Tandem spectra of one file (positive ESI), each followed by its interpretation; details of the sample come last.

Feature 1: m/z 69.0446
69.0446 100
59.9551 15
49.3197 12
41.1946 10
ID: The ion is C3H5N2+. May be an in-source fragment. Eluted at 977 s. Energy setting: 50.

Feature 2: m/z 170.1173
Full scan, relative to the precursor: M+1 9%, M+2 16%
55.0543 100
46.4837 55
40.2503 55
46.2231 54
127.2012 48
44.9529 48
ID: The ion is C9H16NO2+. This scan alone may not settle the call. Much of the strong signal is not assigned to this ion. Eluted at 977 s. Energy setting: 50.

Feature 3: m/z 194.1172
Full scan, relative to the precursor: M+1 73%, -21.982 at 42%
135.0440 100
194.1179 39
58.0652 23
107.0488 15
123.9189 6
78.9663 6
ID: Precursor loses C3H9N to 135.0440. Eluted at 977 s. Energy setting: 50.

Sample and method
Instrument: Thermo Orbitrap Exploris 240
This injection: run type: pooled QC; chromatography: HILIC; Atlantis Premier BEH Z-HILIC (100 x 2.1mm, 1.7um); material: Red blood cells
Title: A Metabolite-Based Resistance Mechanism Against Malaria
